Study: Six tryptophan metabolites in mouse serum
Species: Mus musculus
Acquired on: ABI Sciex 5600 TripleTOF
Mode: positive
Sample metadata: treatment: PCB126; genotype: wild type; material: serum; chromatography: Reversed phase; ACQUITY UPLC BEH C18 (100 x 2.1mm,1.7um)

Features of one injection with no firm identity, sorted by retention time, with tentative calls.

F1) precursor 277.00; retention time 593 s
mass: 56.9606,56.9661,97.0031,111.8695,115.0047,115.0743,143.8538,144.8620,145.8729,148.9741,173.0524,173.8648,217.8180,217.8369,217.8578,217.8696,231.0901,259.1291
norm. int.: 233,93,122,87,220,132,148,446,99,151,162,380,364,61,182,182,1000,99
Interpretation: Reads as inorganic or metal-containing ion. This scan alone may not settle the call.

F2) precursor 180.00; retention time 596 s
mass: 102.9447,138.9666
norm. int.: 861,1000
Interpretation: Reads as inorganic or metal-containing ion. This scan alone may not settle the call.

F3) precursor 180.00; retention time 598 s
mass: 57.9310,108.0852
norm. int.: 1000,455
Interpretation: Reads as inorganic or metal-containing ion. This scan alone may not settle the call.

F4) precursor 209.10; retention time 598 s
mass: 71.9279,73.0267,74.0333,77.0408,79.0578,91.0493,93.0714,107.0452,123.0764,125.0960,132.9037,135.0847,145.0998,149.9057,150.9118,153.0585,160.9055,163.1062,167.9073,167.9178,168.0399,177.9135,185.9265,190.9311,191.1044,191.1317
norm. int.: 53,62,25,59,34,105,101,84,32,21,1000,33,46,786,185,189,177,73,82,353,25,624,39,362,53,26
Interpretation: Reads as inorganic or metal-containing ion.

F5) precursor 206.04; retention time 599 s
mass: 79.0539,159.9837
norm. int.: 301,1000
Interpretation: Reads as inorganic or metal-containing ion. This scan alone may not settle the call.

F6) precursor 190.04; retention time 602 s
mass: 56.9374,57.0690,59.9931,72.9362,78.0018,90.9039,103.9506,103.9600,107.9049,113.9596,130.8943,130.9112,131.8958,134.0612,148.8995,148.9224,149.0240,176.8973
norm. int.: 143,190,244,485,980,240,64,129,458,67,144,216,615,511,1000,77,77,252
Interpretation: Reads as inorganic or metal-containing ion. This scan alone may not settle the call.

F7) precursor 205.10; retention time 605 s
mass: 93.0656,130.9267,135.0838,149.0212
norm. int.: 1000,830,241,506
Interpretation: Reads as inorganic or metal-containing ion. This scan alone may not settle the call.

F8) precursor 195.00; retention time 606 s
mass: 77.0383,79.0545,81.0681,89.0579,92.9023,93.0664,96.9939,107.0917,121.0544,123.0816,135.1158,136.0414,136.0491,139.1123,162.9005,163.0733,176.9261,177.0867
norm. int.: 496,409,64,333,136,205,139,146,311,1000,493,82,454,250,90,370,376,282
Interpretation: No confident formula. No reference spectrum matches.

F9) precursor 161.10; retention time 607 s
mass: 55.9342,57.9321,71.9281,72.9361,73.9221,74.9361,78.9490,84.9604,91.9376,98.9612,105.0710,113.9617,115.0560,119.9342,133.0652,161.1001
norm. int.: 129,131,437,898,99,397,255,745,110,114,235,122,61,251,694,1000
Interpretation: Reads as inorganic or metal-containing ion. This scan alone may not settle the call.

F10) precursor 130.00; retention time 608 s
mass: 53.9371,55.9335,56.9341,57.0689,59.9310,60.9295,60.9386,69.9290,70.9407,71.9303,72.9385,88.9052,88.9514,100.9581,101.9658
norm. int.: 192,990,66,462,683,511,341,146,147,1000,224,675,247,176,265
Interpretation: Reads as inorganic or metal-containing ion.

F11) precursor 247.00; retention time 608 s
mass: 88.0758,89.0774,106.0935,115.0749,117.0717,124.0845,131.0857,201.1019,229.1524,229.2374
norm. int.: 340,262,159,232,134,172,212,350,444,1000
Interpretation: No confident formula. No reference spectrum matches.

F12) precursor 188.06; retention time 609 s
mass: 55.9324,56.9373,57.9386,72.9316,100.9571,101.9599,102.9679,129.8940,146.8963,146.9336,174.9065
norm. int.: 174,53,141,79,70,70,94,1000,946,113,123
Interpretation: Reads as inorganic or metal-containing ion.

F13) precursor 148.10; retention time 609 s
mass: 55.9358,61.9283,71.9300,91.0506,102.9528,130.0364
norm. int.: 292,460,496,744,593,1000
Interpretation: Reads as inorganic or metal-containing ion. This scan alone may not settle the call.

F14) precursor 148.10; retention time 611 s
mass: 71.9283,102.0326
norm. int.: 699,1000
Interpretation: Reads as inorganic or metal-containing ion. This scan alone may not settle the call.

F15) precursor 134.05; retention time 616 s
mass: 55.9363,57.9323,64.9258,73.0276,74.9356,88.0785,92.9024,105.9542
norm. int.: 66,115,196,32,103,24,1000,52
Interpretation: Reads as inorganic or metal-containing ion.

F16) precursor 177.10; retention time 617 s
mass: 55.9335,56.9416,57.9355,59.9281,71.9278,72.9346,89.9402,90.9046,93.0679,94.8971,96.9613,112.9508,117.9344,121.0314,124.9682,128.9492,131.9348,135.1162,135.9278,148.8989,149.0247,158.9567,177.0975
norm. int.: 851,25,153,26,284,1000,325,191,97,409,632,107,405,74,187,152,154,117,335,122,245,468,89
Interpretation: Reads as inorganic or metal-containing ion. This scan alone may not settle the call.

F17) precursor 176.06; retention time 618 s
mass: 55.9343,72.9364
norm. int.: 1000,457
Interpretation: Reads as inorganic or metal-containing ion. This scan alone may not settle the call.

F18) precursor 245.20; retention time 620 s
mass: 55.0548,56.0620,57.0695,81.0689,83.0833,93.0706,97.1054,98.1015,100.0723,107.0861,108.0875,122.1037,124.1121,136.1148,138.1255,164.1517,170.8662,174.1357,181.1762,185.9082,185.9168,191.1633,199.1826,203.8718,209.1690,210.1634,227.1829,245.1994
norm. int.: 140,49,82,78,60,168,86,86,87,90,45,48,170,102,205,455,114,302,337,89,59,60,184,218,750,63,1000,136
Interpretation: Reads as inorganic or metal-containing ion. This scan alone may not settle the call.

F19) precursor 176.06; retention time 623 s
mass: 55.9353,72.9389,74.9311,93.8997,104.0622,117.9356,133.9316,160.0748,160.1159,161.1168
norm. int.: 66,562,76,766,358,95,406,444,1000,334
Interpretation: Reads as inorganic or metal-containing ion. This scan alone may not settle the call.
